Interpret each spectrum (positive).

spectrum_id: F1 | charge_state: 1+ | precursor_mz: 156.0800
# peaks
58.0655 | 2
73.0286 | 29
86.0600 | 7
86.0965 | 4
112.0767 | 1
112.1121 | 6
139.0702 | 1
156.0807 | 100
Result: No annotation. Eluted at 7.3 min.

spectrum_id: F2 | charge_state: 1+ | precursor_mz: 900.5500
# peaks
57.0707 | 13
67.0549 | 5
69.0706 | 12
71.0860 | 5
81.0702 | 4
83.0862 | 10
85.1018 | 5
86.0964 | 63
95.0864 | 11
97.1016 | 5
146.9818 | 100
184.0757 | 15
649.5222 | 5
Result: Not annotated. Eluted at 7.3 min.

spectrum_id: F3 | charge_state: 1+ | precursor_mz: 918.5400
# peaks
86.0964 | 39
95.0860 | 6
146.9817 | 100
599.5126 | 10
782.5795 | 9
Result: No annotation. Eluted at 7.3 min.

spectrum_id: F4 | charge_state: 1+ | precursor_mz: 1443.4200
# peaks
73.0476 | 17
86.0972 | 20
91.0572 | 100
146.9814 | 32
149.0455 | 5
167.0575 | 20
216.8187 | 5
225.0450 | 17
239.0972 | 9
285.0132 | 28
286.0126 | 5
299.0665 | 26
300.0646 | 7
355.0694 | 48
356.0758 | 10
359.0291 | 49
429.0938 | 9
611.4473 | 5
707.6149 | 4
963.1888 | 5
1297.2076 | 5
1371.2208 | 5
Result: Likely siloxane background ion. (p = 0.95). Eluted at 7.3 min.

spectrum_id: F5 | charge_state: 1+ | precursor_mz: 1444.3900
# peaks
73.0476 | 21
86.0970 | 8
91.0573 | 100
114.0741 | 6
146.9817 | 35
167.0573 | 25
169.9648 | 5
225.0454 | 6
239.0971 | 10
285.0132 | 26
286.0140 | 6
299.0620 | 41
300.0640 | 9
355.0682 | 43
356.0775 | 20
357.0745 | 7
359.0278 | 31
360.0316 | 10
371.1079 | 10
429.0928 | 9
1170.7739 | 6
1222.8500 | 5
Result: Likely siloxane background ion. (p = 0.95). Eluted at 7.3 min.

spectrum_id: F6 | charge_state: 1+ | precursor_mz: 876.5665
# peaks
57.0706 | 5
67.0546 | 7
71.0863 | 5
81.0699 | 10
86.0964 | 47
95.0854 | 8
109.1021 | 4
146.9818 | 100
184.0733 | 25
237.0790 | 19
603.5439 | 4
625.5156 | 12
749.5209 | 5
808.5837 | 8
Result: Not annotated. Eluted at 7.4 min.

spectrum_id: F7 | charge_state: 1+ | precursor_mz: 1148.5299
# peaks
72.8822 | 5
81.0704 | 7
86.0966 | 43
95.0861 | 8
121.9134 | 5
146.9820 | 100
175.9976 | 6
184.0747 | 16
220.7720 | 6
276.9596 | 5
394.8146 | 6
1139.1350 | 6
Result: Unassigned. Eluted at 7.4 min.

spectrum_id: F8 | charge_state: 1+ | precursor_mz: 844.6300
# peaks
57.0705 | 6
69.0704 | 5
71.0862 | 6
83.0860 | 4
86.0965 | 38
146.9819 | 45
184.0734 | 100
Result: No annotation. Eluted at 7.4 min.

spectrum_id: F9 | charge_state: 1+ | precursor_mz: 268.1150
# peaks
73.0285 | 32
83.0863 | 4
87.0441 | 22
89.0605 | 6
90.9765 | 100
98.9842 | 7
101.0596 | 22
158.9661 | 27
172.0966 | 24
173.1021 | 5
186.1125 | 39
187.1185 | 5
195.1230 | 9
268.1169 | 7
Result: Not annotated. Eluted at 7.4 min.

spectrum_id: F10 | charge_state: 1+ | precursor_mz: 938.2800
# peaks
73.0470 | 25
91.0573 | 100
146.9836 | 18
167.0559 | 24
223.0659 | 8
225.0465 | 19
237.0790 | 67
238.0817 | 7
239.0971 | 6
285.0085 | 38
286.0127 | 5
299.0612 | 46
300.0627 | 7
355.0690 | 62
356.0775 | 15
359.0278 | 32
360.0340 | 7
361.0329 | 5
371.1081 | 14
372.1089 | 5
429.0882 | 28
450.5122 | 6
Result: Likely siloxane background ion. (p = 0.95). Eluted at 7.4 min.

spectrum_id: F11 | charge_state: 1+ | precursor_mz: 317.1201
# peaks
55.0184 | 7 (C3H3O+)
113.0596 | 65 (C6H9O2+)
317.1198 | 100 (precursor)
Result: C12H22NaO8+; most likely C12H22O8 as [M+Na]+. No structure assigned. Another ion of the same compound would help confirm this. (p = 0.75). Eluted at 7.4 min.

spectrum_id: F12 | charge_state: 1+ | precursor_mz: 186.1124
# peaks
57.0339 | 4 (C3H5O+ (loss of C6H11NO2))
87.0440 | 78 (C4H7O2+ (loss of C5H9NO))
88.0214 | 6
101.0596 | 100 (C5H9O2+ (loss of C4H7NO))
102.0629 | 8
116.9516 | 14
117.9597 | 9
117.9798 | 6
118.9673 | 17
119.9751 | 33
121.9662 | 31
123.9643 | 11
134.9622 | 11
141.9837 | 5
144.9818 | 7
163.9649 | 10
186.1125 | 44 (precursor)
Result: Ion formula probably C9H16NO3+. (p = 0.63). Eluted at 7.4 min.

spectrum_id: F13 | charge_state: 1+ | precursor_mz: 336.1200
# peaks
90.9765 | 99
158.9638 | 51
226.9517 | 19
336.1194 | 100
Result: Composition C18H19NNaO4+; not identified further. Another ion of the same compound would help confirm this. Much of the strong signal is not assigned to this ion. Eluted at 7.5 min.

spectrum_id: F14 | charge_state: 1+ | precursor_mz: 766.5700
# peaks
57.0703 | 6 (C4H9+)
71.0857 | 4 (C5H11+)
85.1012 | 4 (C6H13+)
86.0964 | 19 (C5H12N+)
146.9817 | 16
184.0733 | 100 (C5H15NO4P+)
Result: Ion formula probably C44H81NO7P+. Likely class: Glycerophospholipids. (p = 0.79). Eluted at 7.5 min.

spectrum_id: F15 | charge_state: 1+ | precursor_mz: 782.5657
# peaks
57.0702 | 6 (C4H9+)
69.0700 | 5 (C5H9+)
71.0857 | 5 (C5H11+)
81.0699 | 6 (C6H9+)
83.0855 | 5 (C6H11+)
86.0963 | 47 (C5H12N+)
95.0854 | 8 (C7H11+)
109.1011 | 4 (C8H13+)
146.9816 | 100 (C2H5NaO4P+)
184.0732 | 80
577.5186 | 5
599.4992 | 12
600.5032 | 5
723.4914 | 6 (C39H73NaO8P+ (loss of C3H9N))
782.5641 | 4 (precursor)
Result: C42H82NNaO8P+; most likely C42H82NO8P as [M+Na]+. No structure assigned. Likely class: Glycerophospholipids. (p = 0.74). Eluted at 7.5 min.

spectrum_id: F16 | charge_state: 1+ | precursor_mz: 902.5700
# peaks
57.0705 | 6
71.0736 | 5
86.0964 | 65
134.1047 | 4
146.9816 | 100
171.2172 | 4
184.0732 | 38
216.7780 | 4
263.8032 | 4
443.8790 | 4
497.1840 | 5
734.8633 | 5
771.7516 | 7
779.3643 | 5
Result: Unknown. Eluted at 7.5 min.

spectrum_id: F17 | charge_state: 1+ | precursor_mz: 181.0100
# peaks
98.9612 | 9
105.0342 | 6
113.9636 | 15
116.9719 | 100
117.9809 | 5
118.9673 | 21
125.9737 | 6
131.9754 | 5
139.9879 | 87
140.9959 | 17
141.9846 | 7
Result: Likely inorganic or metal-containing ion. A better scan would help confirm this. (p = 0.74). Eluted at 7.5 min.

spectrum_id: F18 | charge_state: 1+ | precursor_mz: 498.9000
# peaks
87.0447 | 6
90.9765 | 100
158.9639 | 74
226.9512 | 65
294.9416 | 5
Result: Likely salt cluster ion: C7H3O10F6Na6+. (p = 0.96). Eluted at 7.5 min.

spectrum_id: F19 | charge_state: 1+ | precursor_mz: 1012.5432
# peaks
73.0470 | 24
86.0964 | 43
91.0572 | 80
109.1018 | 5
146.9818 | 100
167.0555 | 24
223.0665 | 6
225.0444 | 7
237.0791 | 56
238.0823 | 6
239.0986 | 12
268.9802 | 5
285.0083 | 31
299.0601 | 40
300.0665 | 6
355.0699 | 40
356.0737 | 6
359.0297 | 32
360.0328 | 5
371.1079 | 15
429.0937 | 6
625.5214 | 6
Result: Unassigned. Eluted at 7.5 min.

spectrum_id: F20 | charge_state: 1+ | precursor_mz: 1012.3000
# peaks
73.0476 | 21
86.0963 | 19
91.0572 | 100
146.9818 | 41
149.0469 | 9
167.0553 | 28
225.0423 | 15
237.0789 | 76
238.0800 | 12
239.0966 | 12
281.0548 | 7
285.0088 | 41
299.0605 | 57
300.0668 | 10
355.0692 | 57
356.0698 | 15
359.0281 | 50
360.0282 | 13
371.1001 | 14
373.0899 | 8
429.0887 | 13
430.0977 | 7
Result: Likely siloxane background ion. A better scan would help confirm this. (p = 0.93). Eluted at 7.6 min.

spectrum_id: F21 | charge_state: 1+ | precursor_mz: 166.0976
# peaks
83.0611 | 6 (C4H7N2+ (loss of C4H5NO))
84.0451 | 7 (C4H6NO+ (loss of C4H6N2))
87.0441 | 24
120.0820 | 7
122.0712 | 11 (C6H8N3+ (loss of C2H4O))
124.0869 | 100 (C6H10N3+ (loss of C2H2O))
125.0728 | 11
125.0822 | 59
148.0885 | 4
166.0974 | 37 (precursor)
Result: C8H12N3O+; most likely C8H11N3O as [M+H]+. No structure assigned. A better scan would help confirm this. (p = 0.82). Eluted at 7.6 min.
Chance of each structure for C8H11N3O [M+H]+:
  6% N-(2,5-dimethylpyrimidin-4-yl)acetamide, CC(=O)Nc1nc(C)ncc1C (in silico)
  4% N-(4,6-dimethylpyrimidin-2-yl)acetamide, CC(=O)Nc1nc(C)cc(C)n1
  90% not listed

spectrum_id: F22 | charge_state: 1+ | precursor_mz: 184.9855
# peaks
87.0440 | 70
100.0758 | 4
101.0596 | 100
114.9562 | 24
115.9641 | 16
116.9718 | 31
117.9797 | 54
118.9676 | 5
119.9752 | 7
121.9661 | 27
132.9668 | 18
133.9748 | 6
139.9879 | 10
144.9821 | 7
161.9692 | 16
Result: Likely inorganic or metal-containing ion. (p = 0.80). Eluted at 7.6 min.

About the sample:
Acquired on: Q Exactive
Preparation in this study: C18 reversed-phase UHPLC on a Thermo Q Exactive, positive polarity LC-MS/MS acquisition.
This injection: run type: standard; method: C18 RP-UHPLC, positive mode, Q Exactive
Study: ONR HumanStudy
Accession: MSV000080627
